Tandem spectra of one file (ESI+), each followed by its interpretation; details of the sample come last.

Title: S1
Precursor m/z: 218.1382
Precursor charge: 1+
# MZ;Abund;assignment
49.3156;0.050;
85.0282;1.000;C4H5O2+
92.3952;0.046;
96.4172;0.056;
123.6370;0.062;
150.0831;0.056;
180.7459;0.057;
Result: Ion formula C10H20NO4+; adduct and structure open. This scan alone may not settle the call. Confidence 0.98. Eluted at 163 s. CE 50.

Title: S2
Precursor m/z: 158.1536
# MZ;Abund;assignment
57.0699;0.162;C4H9+
58.0651;0.810;C3H8N+
69.0704;0.118;C5H9+ loss of C4H11NO
158.1540;1.000;C9H20NO+ precursor
Result: C9H20NO+; most likely C9H19NO as [M+H]+. No structure assigned. Confidence 0.79. Eluted at 163 s. CE 50.
Ranked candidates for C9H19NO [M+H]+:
- 2,2,6,6-Tetramethyl-4-piperidinol, CC1(C)CC(O)CC(C)(C)N1: 0.45
- CNC(C)C(O)C1CCCC1 (in silico): 0.03
- none of these: 0.52

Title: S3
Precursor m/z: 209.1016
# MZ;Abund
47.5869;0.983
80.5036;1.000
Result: Ion formula C8H17O6+; adduct and structure open. This scan alone may not settle the call. Much of the strong signal is not assigned to this ion. Eluted at 163 s. CE 50.

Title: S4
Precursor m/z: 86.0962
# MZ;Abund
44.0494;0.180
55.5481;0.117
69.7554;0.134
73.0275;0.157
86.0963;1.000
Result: Ion formula C5H12N+; adduct and structure open. This scan alone may not settle the call. Eluted at 163 s. CE 50.

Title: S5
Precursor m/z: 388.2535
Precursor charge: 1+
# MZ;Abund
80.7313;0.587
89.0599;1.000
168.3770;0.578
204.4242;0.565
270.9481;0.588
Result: Ion formula probably C16H38NO9+. This scan alone may not settle the call. Much of the strong signal is not assigned to this ion. Eluted at 163 s. CE 50.

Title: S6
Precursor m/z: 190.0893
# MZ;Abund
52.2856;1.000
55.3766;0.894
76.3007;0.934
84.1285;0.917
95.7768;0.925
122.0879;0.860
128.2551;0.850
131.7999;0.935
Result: Ion formula probably C8H16NO2S+. This scan alone may not settle the call. Much of the strong signal is not assigned to this ion. Eluted at 163 s. CE 50.

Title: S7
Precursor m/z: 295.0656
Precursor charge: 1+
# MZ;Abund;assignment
59.0491;0.134;
69.9083;0.110;
107.8656;0.109;
156.1410;0.131;
159.0276;1.000;C5H4N4NaO+
160.8505;0.114;
163.1051;0.120;
198.9728;0.123;
Result: Ion formula probably C10H8N8NaO2+. This scan alone may not settle the call. Confidence 0.81. Eluted at 163 s. CE 50.

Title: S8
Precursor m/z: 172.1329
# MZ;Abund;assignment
40.2733;0.381;
67.0543;1.000;C5H7+
109.1013;0.937;C8H13+ loss of CH5NO2
Result: Ion formula C9H18NO2+; adduct and structure open. Confidence 1.00. Eluted at 164 s. CE 50.

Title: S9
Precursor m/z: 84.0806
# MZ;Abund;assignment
42.0337;1.000;C2H4N+ loss of C3H6
50.5578;0.165;
50.7351;0.155;
51.7885;0.196;
55.6033;0.160;
59.2409;0.160;
66.9101;0.159;
Result: Ion formula C5H10N+; adduct and structure open. This scan alone may not settle the call. Confidence 0.97. Eluted at 164 s. CE 50.
Ranked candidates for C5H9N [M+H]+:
- Pentanenitrile, CCCCC#N: 0.07
- Isovaleronitrile, CC(C)CC#N: 0.03
- none of these: 0.90

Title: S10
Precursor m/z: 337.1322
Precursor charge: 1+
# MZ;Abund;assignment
60.0514;0.173;
124.8777;0.202;
137.0170;0.691;C6H5N2S+
168.0588;1.000;C7H10N3S+
169.0656;0.228;C12H9O+
195.2360;0.191;
322.1098;0.701;C14H18N4O3S+•
337.1328;0.509;C15H21N4O3S+ precursor
Result: C15H21N4O3S+; most likely C15H20N4O3S as [M+H]+. No structure assigned. Confidence 0.70. Eluted at 164 s. CE 50.
Ranked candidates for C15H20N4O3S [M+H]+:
- CN(Cc1cn2ccsc2n1)C(=O)NC1CCC(C(=O)O)CC1 (in silico): 0.14
- none of these: 0.86

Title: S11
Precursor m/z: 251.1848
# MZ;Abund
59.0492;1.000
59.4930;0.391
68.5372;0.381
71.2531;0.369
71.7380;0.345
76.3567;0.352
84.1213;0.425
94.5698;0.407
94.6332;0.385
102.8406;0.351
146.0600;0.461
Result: Ion formula C12H27O5+; adduct and structure open. This scan alone may not settle the call. Much of the strong signal is not assigned to this ion. The spectrum may be mixed. Eluted at 164 s. CE 50.

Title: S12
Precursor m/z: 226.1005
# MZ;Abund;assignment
52.2278;0.233;
161.6073;0.227;
211.0774;1.000;C9H13N3OS+•
220.1013;0.218;
226.1019;0.566;C10H16N3OS+ precursor
Result: C10H16N3OS+; most likely C10H15N3OS as [M+H]+. No structure assigned. This scan alone may not settle the call. Confidence 0.91. Eluted at 165 s. CE 50.

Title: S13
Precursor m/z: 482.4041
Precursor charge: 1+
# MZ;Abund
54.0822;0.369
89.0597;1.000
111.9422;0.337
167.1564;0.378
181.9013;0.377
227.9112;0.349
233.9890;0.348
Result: Ion formula probably C25H56NO7+. This scan alone may not settle the call. Much of the strong signal is not assigned to this ion. Eluted at 165 s. CE 50.

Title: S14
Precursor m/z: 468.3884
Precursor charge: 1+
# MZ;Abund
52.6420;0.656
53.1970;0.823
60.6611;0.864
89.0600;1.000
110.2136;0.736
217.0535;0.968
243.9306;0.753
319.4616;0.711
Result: Ion formula probably C24H54NO7+. This scan alone may not settle the call. Much of the strong signal is not assigned to this ion. Eluted at 165 s. CE 50.

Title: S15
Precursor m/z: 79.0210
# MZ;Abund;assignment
42.0337;0.026;
46.9949;0.005;
61.0106;0.107;C2H5S+ loss of H2O
62.0183;0.026;
62.9898;0.008;
63.9976;0.237;
79.0211;1.000;C2H7OS+ precursor
Result: [M+H]+ of C2H6OS, probably Dimethyl sulfoxide, C[S+](C)[O-]. Confidence 0.78. Eluted at 165 s. CE 50.
Ranked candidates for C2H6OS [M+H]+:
- Dimethyl sulfoxide, C[S+](C)[O-]: 0.78
- none of these: 0.22

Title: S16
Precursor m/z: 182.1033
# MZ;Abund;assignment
46.0652;0.600;C2H8N+
47.8836;0.250;
48.3228;0.242;
51.2002;0.200;
53.2967;0.202;
65.5146;0.232;
115.2797;0.209;
137.0456;1.000;C5H5N4O+ loss of C2H7N
141.4624;0.239;
Result: C7H12N5O+; most likely C7H11N5O as [M+H]+. No structure assigned. Confidence 0.90. Eluted at 165 s. CE 50.

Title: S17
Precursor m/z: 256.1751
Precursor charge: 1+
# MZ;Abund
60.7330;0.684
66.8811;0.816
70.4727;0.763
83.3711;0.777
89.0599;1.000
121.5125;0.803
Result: Ion formula C10H26NO6+; adduct and structure open. Another ion of the same compound would help confirm this. Much of the strong signal is not assigned to this ion. Eluted at 165 s. CE 50.

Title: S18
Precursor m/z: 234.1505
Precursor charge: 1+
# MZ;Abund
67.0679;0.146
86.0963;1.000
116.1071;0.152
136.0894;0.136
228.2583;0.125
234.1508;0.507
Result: Ion formula probably C11H22NO4+. The selected precursor is its M+2 isotope peak. Confidence 0.72. Eluted at 166 s. CE 50.

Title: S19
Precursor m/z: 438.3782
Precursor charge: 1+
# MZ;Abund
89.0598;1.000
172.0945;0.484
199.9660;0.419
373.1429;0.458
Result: Ion formula probably C23H52NO6+. This scan alone may not settle the call. Much of the strong signal is not assigned to this ion. Eluted at 166 s. CE 50.

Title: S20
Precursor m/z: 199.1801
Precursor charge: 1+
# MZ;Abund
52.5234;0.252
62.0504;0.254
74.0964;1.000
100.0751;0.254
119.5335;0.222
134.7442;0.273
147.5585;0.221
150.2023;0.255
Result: C11H23N2O+; most likely C11H22N2O as [M+H]+. No structure assigned. Much of the strong signal is not assigned to this ion. Eluted at 166 s. CE 50.

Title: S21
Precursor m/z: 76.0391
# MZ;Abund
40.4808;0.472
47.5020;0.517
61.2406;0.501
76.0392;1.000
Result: Ion formula probably C2H6NO2+. This scan alone may not settle the call. Much of the strong signal is not assigned to this ion. Eluted at 166 s. CE 50.

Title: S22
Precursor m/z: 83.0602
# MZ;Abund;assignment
42.0338;1.000;C2H4N+ loss of C2H3N
45.0011;0.023;
60.6977;0.025;
83.0603;0.201;C4H7N2+ precursor
Result: Ion formula C4H7N2+; adduct and structure open. This scan alone may not settle the call. Confidence 0.98. Eluted at 166 s. CE 50.

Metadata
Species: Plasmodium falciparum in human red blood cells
Instrument: Thermo Orbitrap Exploris 240
Sample metadata: strain: PfD7-GFP; dose: 41 µM; time: 12 h; health: infected; material: red blood cells; chromatography: HILIC; Atlantis Premier BEH Z-HILIC (100 x 2.1mm, 1.7um)
Data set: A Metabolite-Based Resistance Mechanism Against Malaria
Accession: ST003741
